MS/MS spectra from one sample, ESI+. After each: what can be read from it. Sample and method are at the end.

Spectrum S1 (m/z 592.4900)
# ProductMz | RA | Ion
55.0546 | 104 | C4H7+
67.0546 | 325 | C5H7+
69.0703 | 223 | C5H9+
79.0546 | 102 | C6H7+
81.0702 | 432 | C6H9+
83.0855 | 201 | C6H11+
89.0598 | 105 | 
93.0700 | 292 | C7H9+
95.0856 | 414 | C7H11+
97.1012 | 219 | C7H13+
99.0808 | 91 | C6H11O+
107.0854 | 265 | C8H11+
109.1014 | 118 | C8H13+
119.0853 | 130 | C9H11+
125.0962 | 137 | C8H13O+
133.1013 | 237 | C10H13+
135.1168 | 142 | C10H15+
147.1169 | 132 | C11H15+
149.1328 | 117 | C11H17+
159.1170 | 103 | C12H15+
189.1128 | 192 | C9H17O4+
195.1378 | 237 | C12H19O2+
199.1689 | 101 | C12H23O2+
277.2154 | 569 | C18H29O2+
295.2263 | 280 | C18H31O3+
309.3263 | 319 | 
310.3098 | 999 | C20H40NO+
327.3372 | 118 | 
Assignment: Best ion formula, uncertain: C36H66NO5+. RT 6.1 min.

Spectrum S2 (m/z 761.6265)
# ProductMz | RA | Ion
81.0702 | 43 | C6H9+
252.2690 | 183 | C17H34N+
264.2684 | 999 | C18H34N+
265.2722 | 158 | 
282.2781 | 74 | C18H36NO+
518.4915 | 182 | 
536.5044 | 117 | C34H66NO3+
Assignment: A weak lead: HexCer 36:1;O3, C42H81NO9, [M+NH4]+. RT 6.1 min.

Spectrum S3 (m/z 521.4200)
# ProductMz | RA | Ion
57.0525 | 50 | 
69.0701 | 51 | C5H9+
81.0702 | 232 | C6H9+
93.0697 | 86 | C7H9+
101.0599 | 82 | C5H9O2+
109.1014 | 258 | C8H13+
121.1014 | 67 | C9H13+
125.0596 | 117 | C7H9O2+
131.0860 | 74 | C10H11+
135.1174 | 60 | C10H15+
145.1018 | 93 | C11H13+
149.0961 | 335 | C10H13O+
191.1073 | 270 | C12H15O2+
209.1178 | 999 | C12H17O3+
264.2683 | 496 | 
265.2721 | 94 | 
521.4226 | 216 | C32H57O5+ (precursor)
Assignment: Best ion formula, uncertain: C32H57O5+. RT 6.0 min.

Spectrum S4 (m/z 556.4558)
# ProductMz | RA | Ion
55.0548 | 135 | C4H7+
57.0704 | 122 | C4H9+
60.0448 | 119 | 
79.0545 | 108 | C6H7+
81.0701 | 718 | C6H9+
83.0494 | 316 | C5H7O+
87.0442 | 320 | C4H7O2+
95.0491 | 112 | C6H7O+
95.0855 | 134 | C7H11+
99.0440 | 99 | C5H7O2+
101.0597 | 369 | C5H9O2+
109.0647 | 99 | C7H9O+
109.1013 | 106 | C8H13+
121.1012 | 125 | C9H13+
127.0754 | 131 | C7H11O2+
129.0547 | 247 | C6H9O3+
131.0855 | 115 | C10H11+
145.1011 | 117 | C11H13+
149.0963 | 244 | C10H13O+
158.0816 | 106 | C7H12NO3+
163.1117 | 285 | C11H15O+
167.1067 | 396 | C10H15O2+
191.1067 | 433 | C12H15O2+
192.1105 | 105 | 
209.1173 | 999 | C12H17O3+
210.1210 | 119 | 
227.1279 | 189 | C12H19O4+
521.4180 | 138 | C32H57O5+ (H2O + NH3 lost)
Assignment: C32H62NO6+; most likely C32H58O6 as [M+NH4]+. No structure assigned. RT 5.9 min.

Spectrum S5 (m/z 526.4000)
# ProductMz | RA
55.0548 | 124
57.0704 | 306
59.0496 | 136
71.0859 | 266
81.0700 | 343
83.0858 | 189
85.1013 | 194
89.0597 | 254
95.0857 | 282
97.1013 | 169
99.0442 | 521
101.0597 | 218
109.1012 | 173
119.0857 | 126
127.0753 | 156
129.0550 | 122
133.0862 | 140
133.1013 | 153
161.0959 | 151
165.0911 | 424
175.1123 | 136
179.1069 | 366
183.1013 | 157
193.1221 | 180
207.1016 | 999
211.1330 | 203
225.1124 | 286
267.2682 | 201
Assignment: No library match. No formula scored well. Small ions: 133.1013 C10H13+, 119.0857 C9H11+, 109.1012 C8H13+, 97.1013 C7H13+, 95.0857 C7H11+, 89.0597 C4H9O2+, 85.1013 C6H13+, 83.0858 C6H11+, 81.0700 C6H9+, 71.0859 C5H11+, 59.0496 C3H7O+, 57.0704 C4H9+, 55.0548 C4H7+. RT 6.0 min.

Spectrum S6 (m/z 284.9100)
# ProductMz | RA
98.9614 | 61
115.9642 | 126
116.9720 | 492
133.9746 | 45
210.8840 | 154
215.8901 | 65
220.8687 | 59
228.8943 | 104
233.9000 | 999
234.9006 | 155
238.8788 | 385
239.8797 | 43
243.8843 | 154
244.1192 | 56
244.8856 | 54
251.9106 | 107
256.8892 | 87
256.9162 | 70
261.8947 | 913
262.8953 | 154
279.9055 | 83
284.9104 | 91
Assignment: Likely inorganic or metal-containing ion. RT 6.0 min.

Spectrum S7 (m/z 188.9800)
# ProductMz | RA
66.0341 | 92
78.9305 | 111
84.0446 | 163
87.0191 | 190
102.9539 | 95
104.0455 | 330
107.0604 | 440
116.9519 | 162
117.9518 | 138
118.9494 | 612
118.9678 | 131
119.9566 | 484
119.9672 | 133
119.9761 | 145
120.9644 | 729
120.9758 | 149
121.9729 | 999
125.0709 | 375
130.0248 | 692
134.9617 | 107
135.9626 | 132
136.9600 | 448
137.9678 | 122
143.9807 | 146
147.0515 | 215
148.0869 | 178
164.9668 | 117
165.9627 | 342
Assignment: Likely inorganic or metal-containing ion. RT 6.0 min.

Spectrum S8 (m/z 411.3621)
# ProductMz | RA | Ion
57.0704 | 33 | C4H9+
69.0702 | 24 | C5H9+
71.0857 | 27 | C5H11+
81.0701 | 259 | C6H9+
82.0733 | 11 | 
83.0856 | 14 | C6H11+
85.1013 | 12 | C6H13+
93.0699 | 25 | C7H9+
95.0854 | 50 | C7H11+
105.0699 | 10 | C8H9+
107.0492 | 46 | C7H7O+
107.0855 | 29 | C8H11+
109.1011 | 31 | C8H13+
123.1167 | 14 | C9H15+
135.1170 | 12 | C10H15+
145.1011 | 13 | C11H13+
149.1330 | 13 | C11H17+
157.1009 | 48 | C12H13+
163.1483 | 25 | C12H19+
411.3623 | 999 | C29H47O+ (precursor)
Assignment: C29H47O+; most likely C29H46O as [M+H]+. No structure assigned. RT 6.1 min.
Possible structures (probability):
Stigmasta-3,5-dien-7-one, CCC(CCC(C)C1CCC2C3C(=O)C=C4C=CCCC4(C)C3CCC12C)C(C)C as [M+H]+, p=32%
CCC(CCC(C)C1CCC2C3C(=O)C=C4CC(O)CCC4(C)C3CCC12C)C(C)C as [M+H-H2O]+, p=6%
Stigmasta-4,6-dien-3-one, CCC(CCC(C)C1CCC2C3C=CC4=CC(=O)CCC4(C)C3CCC12C)C(C)C as [M+H]+, p=4%
other, p=58%

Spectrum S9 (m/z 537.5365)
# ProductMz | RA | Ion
60.0449 | 205 | C2H6NO+
93.0700 | 44 | C7H9+
111.0804 | 45 | C7H11O+
264.2684 | 66 | C18H34N+
280.2633 | 69 | C18H34NO+
281.2943 | 330 | C18H37N2+
282.2783 | 999 | C18H36NO+
283.2821 | 153 | 
299.3052 | 224 | C18H39N2O+
300.3092 | 42 | 
537.5341 | 45 | C34H69N2O2+ (precursor)
Assignment: Tentatively N-[2-(hexadecanoylamino)ethyl]hexadecanamide, CCCCCCCCCCCCCCCC(=O)NCCNC(=O)CCCCCCCCCCCCCCC or a related isomer (C34H68N2O2, [M+H]+). RT 6.1 min.
Possible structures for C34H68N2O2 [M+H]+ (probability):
N-[2-(hexadecanoylamino)ethyl]hexadecanamide, CCCCCCCCCCCCCCCC(=O)NCCNC(=O)CCCCCCCCCCCCCCC, p=65%
other, p=35%

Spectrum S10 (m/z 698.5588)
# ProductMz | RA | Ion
57.0703 | 94 | C4H9+
67.0546 | 42 | C5H7+
71.0858 | 49 | C5H11+
81.0700 | 109 | C6H9+
93.0698 | 47 | C7H9+
95.0857 | 122 | C7H11+
97.0647 | 43 | C6H9O+
99.0441 | 65 | C5H7O2+
109.1015 | 42 | C8H13+
119.0856 | 183 | C9H11+
133.1015 | 61 | C10H13+
137.0964 | 41 | C9H13O+
250.2528 | 51 | C17H32N+
262.2528 | 999 | C18H32N+
263.2563 | 181 | 
518.4941 | 43 | C34H64NO2+ (C6H12O6 lost)
Assignment: A weak lead: HexCer 34:2;O2, C40H75NO8, [M+H]+. RT 6.0 min.

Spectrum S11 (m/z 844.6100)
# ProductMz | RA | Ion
57.0705 | 42 | C4H9+
59.0497 | 112 | C3H7O+
95.0856 | 42 | C7H11+
97.1014 | 47 | C7H13+
227.1279 | 45 | C12H19O4+
252.2689 | 54 | C17H34N+
264.2683 | 999 | C18H34N+
265.2719 | 171 | 
282.2784 | 52 | C18H36NO+
Assignment: Best ion formula, uncertain: C46H86NO12+. RT 6.0 min.

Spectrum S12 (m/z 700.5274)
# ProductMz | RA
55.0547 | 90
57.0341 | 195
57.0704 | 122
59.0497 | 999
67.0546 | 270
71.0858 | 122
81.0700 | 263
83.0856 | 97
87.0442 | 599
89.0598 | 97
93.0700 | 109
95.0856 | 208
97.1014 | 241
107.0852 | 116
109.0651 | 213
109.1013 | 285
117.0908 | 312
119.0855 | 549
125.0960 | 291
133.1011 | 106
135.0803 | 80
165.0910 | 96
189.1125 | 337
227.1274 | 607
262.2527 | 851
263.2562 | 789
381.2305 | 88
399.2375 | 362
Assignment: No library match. No formula scored well. Small ions: 133.1011 C10H13+, 119.0855 C9H11+, 109.1013 C8H13+, 107.0852 C8H11+, 97.1014 C7H13+, 95.0856 C7H11+, 93.0700 C7H9+, 89.0598 C4H9O2+, 87.0442 C4H7O2+, 83.0856 C6H11+, 81.0700 C6H9+, 71.0858 C5H11+, 67.0546 C5H7+, 59.0497 C3H7O+, 57.0704 C4H9+, 57.0341 C3H5O+, 55.0547 C4H7+. RT 6.0 min.

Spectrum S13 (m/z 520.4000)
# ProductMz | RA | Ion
69.0703 | 61 | C5H9+
81.0701 | 46 | C6H9+
83.0857 | 59 | C6H11+
95.0856 | 51 | C7H11+
97.1013 | 45 | C7H13+
105.0336 | 325 | C7H5O+
163.0755 | 999 | C10H11O2+
164.0789 | 94 | 
323.2943 | 644 | C21H39O2+ (C10H15NO3 lost)
324.2978 | 141 | 
Assignment: C31H54NO5+; most likely C31H50O5 as [M+NH4]+. No structure assigned. RT 6.1 min.
Possible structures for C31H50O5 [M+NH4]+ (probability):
CCCCCCCCC=CCCCCCCCC(=O)OCC(C)OCC(C)OC(=O)c1ccccc1 (in silico), p=9%
CCCCCCCCC=CCCCCCCCC(=O)OC(C)COC(C)COC(=O)c1ccccc1 (in silico), p=6%
other, p=85%

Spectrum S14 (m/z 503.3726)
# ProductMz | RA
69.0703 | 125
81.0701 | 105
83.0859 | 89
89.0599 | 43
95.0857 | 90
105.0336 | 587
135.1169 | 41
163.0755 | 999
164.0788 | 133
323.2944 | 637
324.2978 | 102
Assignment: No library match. Formula candidates: C31H51O5+, score 0.67. Assuming C31H51O5+: assigned ions: 323.2944 C21H39O2+, 163.0755 C10H11O2+, 135.1169 C10H15+, 105.0336 C7H5O+, 95.0857 C7H11+, 83.0859 C6H11+, 81.0701 C6H9+, 69.0703 C5H9+. RT 6.1 min.

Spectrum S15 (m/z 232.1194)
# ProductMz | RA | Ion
83.0606 | 424 | C4H7N2+ (C7H7N3O lost)
104.0454 | 44 | 
107.0603 | 154 | C6H7N2+ (C5H7N3O lost)
120.9486 | 88 | 
121.9570 | 54 | 
122.9645 | 45 | 
123.9726 | 71 | 
130.0249 | 140 | 
138.9592 | 47 | 
148.0870 | 205 | C8H10N3+ (C3H4N2O lost)
149.0707 | 47 | C8H9N2O+ (C3H5N3 lost)
149.9513 | 42 | 
150.0663 | 999 | C7H8N3O+ (C4H6N2 lost)
151.0702 | 71 | 
167.9624 | 176 | 
173.0306 | 125 | 
190.0974 | 70 | C10H12N3O+ (CH2N2 lost)
232.1201 | 443 | C11H14N5O+ (precursor)
Assignment: C11H14N5O+; most likely C11H13N5O as [M+H]+. No structure assigned. RT 6.1 min.

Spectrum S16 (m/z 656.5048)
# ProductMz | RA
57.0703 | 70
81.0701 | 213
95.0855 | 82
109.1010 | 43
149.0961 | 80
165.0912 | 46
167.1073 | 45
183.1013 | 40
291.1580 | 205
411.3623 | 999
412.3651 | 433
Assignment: Best ion formula, uncertain: C37H70NO8+. This scan alone may not settle the call. Some main peaks are unassigned, so the spectrum may be mixed. RT 6.1 min.

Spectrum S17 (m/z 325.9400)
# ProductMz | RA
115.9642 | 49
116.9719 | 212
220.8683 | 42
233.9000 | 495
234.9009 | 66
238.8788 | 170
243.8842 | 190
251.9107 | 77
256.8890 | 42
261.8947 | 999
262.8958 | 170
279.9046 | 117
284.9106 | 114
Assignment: Likely inorganic or metal-containing ion. RT 6.1 min.

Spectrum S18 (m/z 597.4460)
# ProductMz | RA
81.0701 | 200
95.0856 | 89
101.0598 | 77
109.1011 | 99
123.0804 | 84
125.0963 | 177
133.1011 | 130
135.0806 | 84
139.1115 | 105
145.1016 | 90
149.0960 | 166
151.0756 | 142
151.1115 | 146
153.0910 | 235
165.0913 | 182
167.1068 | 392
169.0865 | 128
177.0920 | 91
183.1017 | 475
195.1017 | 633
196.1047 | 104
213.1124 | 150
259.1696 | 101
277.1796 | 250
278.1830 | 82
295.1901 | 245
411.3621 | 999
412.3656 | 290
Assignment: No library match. No formula scored well. Small ions: 145.1016 C11H13+, 133.1011 C10H13+, 109.1011 C8H13+, 95.0856 C7H11+, 81.0701 C6H9+. RT 6.1 min.

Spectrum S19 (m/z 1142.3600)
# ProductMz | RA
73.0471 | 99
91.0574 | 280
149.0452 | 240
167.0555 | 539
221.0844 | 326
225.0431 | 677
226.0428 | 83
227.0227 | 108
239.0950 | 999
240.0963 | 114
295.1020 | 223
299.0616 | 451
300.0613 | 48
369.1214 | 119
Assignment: Likely siloxane background ion. RT 6.0 min.

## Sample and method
Source: Homo sapiens
Mass spectrometer: Q Exactive
Extract: ethanol-water (9:1)
Material: feces
Method: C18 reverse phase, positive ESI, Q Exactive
Time: day 5
Keywords: SEED, untargeted metabolomics, fecal
Accession: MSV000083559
